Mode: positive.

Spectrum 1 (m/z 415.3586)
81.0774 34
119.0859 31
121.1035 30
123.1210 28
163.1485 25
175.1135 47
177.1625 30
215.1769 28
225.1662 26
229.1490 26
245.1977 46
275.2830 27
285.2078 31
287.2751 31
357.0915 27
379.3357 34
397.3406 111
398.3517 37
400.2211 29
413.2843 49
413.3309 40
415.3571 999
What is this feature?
Ion formula probably C28H47O2+. This scan alone may not settle the call. tR 495 s.

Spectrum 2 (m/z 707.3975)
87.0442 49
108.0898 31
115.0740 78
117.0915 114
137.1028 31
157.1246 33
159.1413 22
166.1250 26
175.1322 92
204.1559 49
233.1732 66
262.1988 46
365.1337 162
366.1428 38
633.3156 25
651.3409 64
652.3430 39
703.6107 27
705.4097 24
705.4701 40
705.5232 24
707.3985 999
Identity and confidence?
By mass alone: 117.0915 C6H13O2+, 87.0442 C4H7O2+. No formula scored well. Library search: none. tR 496 s.

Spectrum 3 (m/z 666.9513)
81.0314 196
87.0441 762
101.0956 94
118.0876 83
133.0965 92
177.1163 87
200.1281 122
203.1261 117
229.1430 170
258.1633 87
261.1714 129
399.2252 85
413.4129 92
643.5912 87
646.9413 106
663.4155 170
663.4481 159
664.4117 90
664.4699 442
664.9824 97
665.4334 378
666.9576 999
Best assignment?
By mass alone: 133.0965 C5H13N2O2+, 87.0441 C4H7O2+. No formula scored well. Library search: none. tR 497 s.

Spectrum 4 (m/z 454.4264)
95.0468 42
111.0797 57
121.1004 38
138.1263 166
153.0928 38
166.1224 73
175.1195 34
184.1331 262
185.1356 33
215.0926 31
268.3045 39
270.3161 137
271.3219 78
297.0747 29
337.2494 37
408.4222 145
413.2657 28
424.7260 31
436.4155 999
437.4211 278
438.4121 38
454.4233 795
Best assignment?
[M+H]+ of C28H55NO3; a weak lead is 10-(octadecylamino)-10-oxodecanoic acid, CCCCCCCCCCCCCCCCCCNC(=O)CCCCCCCCC(=O)O or something close to it. Class: Fatty Acyls. (p = 0.64). tR 497 s.
Ranked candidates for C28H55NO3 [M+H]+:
10-(octadecylamino)-10-oxodecanoic acid, CCCCCCCCCCCCCCCCCCNC(=O)CCCCCCCCC(=O)O, p=0.64
not listed, p=0.36
Peaks:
m/z 111.0797 C7H11O+
m/z 166.1224 C10H16NO+
m/z 184.1331 C10H18NO2+
m/z 270.3161 C18H40N+
m/z 436.4155 C28H54NO2+
m/z 454.4233 precursor

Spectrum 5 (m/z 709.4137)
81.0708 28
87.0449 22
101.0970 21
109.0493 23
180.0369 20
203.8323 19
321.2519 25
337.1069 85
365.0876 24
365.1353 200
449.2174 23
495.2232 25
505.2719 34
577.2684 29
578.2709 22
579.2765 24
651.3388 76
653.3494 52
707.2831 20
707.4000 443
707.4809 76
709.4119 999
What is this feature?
Mass differences fit C4H8 to 653.3494. By mass alone: 109.0493 C3H9O4+. No formula scored well. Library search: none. tR 499 s.

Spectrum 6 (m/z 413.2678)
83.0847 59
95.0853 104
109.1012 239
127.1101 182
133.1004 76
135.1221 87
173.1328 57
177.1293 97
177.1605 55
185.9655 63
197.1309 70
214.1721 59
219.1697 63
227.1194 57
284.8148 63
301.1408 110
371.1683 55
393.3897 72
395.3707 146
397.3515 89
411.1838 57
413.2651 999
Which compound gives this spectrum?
Ion formula probably C24H38NaO4+. This scan alone may not settle the call. tR 499 s.

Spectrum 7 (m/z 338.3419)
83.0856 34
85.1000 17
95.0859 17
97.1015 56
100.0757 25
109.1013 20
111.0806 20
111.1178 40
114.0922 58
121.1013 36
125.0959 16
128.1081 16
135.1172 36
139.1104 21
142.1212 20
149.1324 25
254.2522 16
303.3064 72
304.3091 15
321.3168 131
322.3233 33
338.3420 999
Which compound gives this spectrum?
The ion is C22H44NO+. (p = 1.00). tR 500 s.
Peaks:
m/z 83.0856 C6H11+
m/z 95.0859 C7H11+
m/z 97.1015 C7H13+
m/z 100.0757 C5H10NO+
m/z 109.1013 C8H13+
m/z 111.0806 C7H11O+
m/z 111.1178 C8H15+
m/z 114.0922 C6H12NO+
m/z 121.1013 C9H13+
m/z 125.0959 C8H13O+
m/z 135.1172 C10H15+
m/z 149.1324 C11H17+
m/z 338.3420 precursor

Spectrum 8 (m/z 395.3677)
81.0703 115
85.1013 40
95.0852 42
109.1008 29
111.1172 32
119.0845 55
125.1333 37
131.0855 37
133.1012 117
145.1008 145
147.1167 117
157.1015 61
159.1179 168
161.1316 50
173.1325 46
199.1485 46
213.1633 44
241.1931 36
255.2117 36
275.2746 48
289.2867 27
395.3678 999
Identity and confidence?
Ion formula probably C29H47+. (p = 0.88). tR 500 s.
Ranked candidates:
Ikshusterol, CCC(CCC(C)C1CCC2C3C(O)C=C4CC(O)CCC4(C)C3CCC12C)C(C)C as [M+H-2H2O]+, p=0.19
Stigmast-4-ene-3,6-diol, CCC(CCC(C)C1CCC2C3CC(O)C4=CC(O)CCC4(C)C3CCC12C)C(C)C as [M+H-2H2O]+, p=0.04
CCC(CCC(C)C1CCC2C3C=CC4=CC=CCC4(C)C3CCC12C)C(C)C as [M+H]+, p=0.04
not listed, p=0.73
Peaks:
m/z 81.0703 C6H9+
m/z 85.1013 C6H13+
m/z 95.0852 C7H11+
m/z 109.1008 C8H13+
m/z 111.1172 C8H15+
m/z 125.1333 C9H17+
m/z 131.0855 C10H11+
m/z 133.1012 C10H13+
m/z 145.1008 C11H13+
m/z 147.1167 C11H15+
m/z 157.1015 C12H13+
m/z 161.1316 C12H17+
m/z 173.1325 C13H17+
m/z 199.1485 C15H19+
m/z 213.1633 C16H21+
m/z 255.2117 C19H27+
m/z 395.3678 precursor

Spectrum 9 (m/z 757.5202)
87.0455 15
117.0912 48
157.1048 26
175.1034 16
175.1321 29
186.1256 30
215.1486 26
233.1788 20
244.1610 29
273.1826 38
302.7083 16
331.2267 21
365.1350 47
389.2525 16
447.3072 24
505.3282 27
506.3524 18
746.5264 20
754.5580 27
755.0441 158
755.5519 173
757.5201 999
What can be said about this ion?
By mass alone: 117.0912 C6H13O2+. No formula scored well. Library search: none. tR 501 s.

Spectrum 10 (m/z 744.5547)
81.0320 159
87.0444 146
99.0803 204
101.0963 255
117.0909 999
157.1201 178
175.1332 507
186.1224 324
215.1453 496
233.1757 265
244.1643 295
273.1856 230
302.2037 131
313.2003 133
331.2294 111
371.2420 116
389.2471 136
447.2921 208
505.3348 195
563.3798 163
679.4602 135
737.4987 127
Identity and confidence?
By mass alone: 117.0909 C6H13O2+, 101.0963 C6H13O+, 99.0803 C6H11O+, 87.0444 C4H7O2+. No formula scored well. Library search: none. tR 503 s.

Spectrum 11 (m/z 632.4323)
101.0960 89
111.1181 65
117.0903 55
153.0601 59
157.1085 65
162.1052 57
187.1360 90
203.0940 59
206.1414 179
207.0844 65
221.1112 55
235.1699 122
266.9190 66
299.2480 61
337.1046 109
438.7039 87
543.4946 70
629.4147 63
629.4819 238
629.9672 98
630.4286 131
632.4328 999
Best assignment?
By mass alone: 157.1085 C6H13N4O+, 101.0960 C6H13O+. No formula scored well. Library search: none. tR 503 s.

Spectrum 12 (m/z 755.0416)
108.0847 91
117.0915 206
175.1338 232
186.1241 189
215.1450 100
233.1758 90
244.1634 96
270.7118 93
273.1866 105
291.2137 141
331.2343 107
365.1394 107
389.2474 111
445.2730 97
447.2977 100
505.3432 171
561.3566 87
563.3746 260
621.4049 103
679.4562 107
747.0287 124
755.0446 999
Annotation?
By mass alone: 117.0915 C6H13O2+. No formula scored well. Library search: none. tR 504 s.

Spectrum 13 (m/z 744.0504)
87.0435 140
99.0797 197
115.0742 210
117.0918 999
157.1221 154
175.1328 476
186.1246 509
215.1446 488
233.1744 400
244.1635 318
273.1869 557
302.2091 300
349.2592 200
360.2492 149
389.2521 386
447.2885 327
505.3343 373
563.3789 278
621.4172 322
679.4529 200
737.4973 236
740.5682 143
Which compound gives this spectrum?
By mass alone: 157.1221 C9H17O2+, 87.0435 C4H7O2+. No formula scored well. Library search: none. tR 504 s.

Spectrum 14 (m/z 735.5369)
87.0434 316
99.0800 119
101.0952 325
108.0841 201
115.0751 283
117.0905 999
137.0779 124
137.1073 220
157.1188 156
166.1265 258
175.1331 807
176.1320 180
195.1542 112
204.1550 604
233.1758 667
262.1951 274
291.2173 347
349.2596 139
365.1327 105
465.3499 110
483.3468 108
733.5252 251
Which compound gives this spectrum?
By mass alone: 137.1073 C8H13N2+, 115.0751 C6H11O2+. No formula scored well. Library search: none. tR 504 s.

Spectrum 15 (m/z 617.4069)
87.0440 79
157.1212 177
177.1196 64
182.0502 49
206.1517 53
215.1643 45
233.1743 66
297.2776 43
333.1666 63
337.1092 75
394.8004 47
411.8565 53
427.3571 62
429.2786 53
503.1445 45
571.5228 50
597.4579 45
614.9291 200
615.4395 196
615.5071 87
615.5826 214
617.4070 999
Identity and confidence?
Ion formula probably C36H57O8+. This scan alone may not settle the call. tR 508 s.

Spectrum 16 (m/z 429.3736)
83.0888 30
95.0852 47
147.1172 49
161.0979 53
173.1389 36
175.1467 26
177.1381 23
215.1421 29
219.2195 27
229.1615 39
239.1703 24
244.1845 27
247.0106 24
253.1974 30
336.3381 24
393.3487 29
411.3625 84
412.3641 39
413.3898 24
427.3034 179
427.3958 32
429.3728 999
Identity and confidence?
Ion formula probably C29H49O2+. tR 509 s.

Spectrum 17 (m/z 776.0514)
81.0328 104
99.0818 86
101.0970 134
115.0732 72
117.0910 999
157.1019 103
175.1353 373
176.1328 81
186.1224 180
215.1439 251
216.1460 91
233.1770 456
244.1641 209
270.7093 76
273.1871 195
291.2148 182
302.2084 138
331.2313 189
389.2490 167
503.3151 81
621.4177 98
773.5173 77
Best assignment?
By mass alone: 157.1019 C12H13+, 117.0910 C6H13O2+. No formula scored well. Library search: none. tR 512 s.

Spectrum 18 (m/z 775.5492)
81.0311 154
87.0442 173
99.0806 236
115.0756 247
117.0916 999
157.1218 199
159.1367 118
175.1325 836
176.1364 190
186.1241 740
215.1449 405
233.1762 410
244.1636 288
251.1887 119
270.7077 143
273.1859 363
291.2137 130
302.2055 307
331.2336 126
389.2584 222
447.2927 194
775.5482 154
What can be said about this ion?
By mass alone: 117.0916 C6H13O2+, 115.0756 C6H11O2+, 99.0806 C6H11O+, 87.0442 C4H7O2+. No formula scored well. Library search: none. tR 512 s.

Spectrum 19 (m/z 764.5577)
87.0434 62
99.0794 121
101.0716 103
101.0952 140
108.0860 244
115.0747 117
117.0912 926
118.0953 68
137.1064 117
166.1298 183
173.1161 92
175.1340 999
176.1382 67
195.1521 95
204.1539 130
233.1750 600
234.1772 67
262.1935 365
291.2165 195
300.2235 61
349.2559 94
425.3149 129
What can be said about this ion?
Ion formula probably C44H79NO7P+. This scan alone may not settle the call. tR 513 s.

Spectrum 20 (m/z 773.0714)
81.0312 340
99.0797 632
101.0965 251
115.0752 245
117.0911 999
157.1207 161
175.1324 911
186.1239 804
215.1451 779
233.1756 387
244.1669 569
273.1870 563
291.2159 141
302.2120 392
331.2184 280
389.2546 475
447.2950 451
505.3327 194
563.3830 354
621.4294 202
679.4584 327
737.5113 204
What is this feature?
By mass alone: 117.0911 C6H13O2+, 115.0752 C6H11O2+, 101.0965 C6H13O+. No formula scored well. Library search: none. tR 514 s.

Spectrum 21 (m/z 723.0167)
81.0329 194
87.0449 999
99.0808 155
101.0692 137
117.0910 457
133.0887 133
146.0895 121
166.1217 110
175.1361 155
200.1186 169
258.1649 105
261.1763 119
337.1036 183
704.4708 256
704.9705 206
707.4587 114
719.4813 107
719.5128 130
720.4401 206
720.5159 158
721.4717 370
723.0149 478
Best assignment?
By mass alone: 117.0910 C6H13O2+, 99.0808 C6H11O+. No formula scored well. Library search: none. tR 516 s.

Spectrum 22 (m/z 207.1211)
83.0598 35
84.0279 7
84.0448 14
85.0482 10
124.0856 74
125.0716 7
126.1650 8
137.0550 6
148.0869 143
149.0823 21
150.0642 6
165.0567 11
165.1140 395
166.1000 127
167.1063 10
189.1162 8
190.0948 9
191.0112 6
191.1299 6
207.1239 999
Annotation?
By mass alone: 149.0823 C7H9N4+, 83.0598 C4H7N2+. No formula scored well. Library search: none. tR 517 s.

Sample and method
Species: Homo sapiens
Instrument: maXis
Preparation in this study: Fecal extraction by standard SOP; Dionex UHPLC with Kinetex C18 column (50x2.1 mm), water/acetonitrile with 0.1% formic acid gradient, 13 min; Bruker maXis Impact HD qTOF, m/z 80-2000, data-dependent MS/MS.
Material: feces
Title: Danone fermentation study
Tags: fecal, fermentation, fermented foods
